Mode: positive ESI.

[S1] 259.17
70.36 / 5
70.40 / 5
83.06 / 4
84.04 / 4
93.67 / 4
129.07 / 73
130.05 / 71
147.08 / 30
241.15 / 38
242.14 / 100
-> [M+H]+ of C12H22N2O4; a weak lead is Gln-C7:0, CCCCCCC(=O)NC(CCC(N)=O)C(=O)O or something close to it. Class: Carboxylic acids and derivatives. This scan alone may not settle the call. tR 6.2 min.
Chance of each structure for C12H22N2O4 [M+H]+: Gln-C7:0, CCCCCCC(=O)NC(CCC(N)=O)C(=O)O (0.45); something else (0.55)

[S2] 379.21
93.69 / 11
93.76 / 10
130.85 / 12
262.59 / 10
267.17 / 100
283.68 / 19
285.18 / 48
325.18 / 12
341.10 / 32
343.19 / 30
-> Likely 6-beta-Hydroxycortisol, CC12CCC(=O)C=C1C(O)CC1C2C(O)CC2(C)C1CCC2(O)C(=O)CO or a close isomer (C21H30O6, [M+H]+). This scan alone may not settle the call. tR 6.4 min.
Chance of each structure for C21H30O6 [M+H]+: 6-beta-Hydroxycortisol, CC12CCC(=O)C=C1C(O)CC1C2C(O)CC2(C)C1CCC2(O)C(=O)CO (0.31); CC12CC(O)C(=O)C=C1CCC1C2C(O)CC2(C)C1CCC2(O)C(=O)CO (0.10); CC12CCC(=O)C=C1CCC1C2C(O)CC2(C)C1CC(O)C2(O)C(=O)CO (0.08); CC12CCC(=O)C=C1CC(O)C1C2C(O)CC2(C)C1CCC2(O)C(=O)CO (0.06); CC12CCC(=O)C=C1CCC1C2C(O)CC2(C)C1CCC2(O)C(=O)C(O)O (0.04); something else (0.41)

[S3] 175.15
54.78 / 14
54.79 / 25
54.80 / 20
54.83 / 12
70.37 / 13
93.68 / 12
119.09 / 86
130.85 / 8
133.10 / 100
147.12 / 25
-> Ion formula C13H19+; adduct and structure open. This scan alone may not settle the call. tR 6.1 min.

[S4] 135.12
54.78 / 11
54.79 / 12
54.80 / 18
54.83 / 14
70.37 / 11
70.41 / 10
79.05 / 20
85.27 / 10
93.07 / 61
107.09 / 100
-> C10H15+; most likely C10H16O as [M+H-H2O]+. No structure assigned. This scan alone may not settle the call. tR 7.4 min.

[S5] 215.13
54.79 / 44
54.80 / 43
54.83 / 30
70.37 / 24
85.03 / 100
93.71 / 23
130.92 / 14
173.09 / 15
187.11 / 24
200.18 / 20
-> Best ion formula, uncertain: C11H19O4+. May be an in-source fragment. tR 6.3 min.

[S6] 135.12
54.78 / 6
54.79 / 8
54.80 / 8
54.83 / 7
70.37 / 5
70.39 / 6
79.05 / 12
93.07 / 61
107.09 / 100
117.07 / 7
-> Ion formula C10H15+; adduct and structure open. This scan alone may not settle the call. tR 6.3 min.

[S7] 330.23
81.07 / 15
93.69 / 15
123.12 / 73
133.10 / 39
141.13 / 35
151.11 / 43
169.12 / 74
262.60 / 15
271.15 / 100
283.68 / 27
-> Ion formula C17H32NO5+; adduct and structure open. This scan alone may not settle the call. tR 7.1 min.

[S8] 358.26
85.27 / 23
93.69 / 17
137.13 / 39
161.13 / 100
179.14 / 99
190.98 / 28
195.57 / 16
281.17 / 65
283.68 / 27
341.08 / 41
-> Best ion formula, uncertain: C19H36NO5+. This scan alone may not settle the call. tR 7.2 min.

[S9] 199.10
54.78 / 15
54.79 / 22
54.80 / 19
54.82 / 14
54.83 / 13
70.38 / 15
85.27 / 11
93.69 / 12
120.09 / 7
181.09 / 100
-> Ion formula C10H15O4+; adduct and structure open. Another ion of the same compound would help confirm this. tR 6.2 min.

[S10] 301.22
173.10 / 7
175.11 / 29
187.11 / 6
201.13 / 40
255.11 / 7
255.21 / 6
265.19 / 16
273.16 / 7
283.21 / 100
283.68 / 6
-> C20H29O2+; most likely C20H28O2 as [M+H]+. No structure assigned. This scan alone may not settle the call. tR 6.8 min.
Chance of each structure: Norgesterone, C=CC1(O)CCC2C3CCC4=C(CCC(=O)C4)C3CCC21C as [M+H]+ (0.45); C=CC1=CC(=O)C2C(CCC3C(C)(C)C(O)CC(O)C23C)C1C as [M+H-H2O]+ (0.04); Ineketone, C=CC1(C)C=C2C(=O)CC3(O)C(CCCC3(C)C)C2(C)C(O)C1 as [M+H-H2O]+ (0.03); something else (0.48)

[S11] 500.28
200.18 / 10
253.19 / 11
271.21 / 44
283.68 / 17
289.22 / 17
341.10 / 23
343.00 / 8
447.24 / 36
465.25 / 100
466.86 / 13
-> Best ion formula, uncertain: C25H42NO9+. This scan alone may not settle the call. tR 7.4 min.

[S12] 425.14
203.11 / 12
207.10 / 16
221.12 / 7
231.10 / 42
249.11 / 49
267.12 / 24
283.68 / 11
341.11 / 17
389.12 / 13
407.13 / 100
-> C20H25O10+; most likely C20H24O10 as [M+H]+. No structure assigned. This scan alone may not settle the call. tR 6.3 min.

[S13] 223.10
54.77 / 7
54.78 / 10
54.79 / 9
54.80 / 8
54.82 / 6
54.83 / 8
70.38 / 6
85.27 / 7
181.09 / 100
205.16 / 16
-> C12H15O4+; most likely C12H14O4 as [M+H]+. No structure assigned. This scan alone may not settle the call. tR 7.3 min.

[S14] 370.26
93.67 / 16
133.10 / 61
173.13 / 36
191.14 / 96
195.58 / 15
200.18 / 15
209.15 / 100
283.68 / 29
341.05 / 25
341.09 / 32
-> Ion formula C20H36NO5+; adduct and structure open. This scan alone may not settle the call. tR 7.3 min.

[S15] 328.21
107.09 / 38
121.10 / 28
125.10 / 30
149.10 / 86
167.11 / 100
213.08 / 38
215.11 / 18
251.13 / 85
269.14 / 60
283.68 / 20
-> Ion formula C17H30NO5+; adduct and structure open. This scan alone may not settle the call. tR 6.3 min.

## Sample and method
Source: Homo sapiens
Mass spectrometer: LTQ Orbitrap
Study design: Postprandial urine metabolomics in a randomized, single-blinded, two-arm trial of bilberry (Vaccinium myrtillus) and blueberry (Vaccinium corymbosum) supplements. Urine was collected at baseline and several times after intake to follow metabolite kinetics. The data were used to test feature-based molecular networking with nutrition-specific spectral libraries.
Material: urine
Treatment: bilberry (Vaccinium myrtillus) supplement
Time: 60 min
Method: positive ionization, DDA, LTQ Orbitrap
Data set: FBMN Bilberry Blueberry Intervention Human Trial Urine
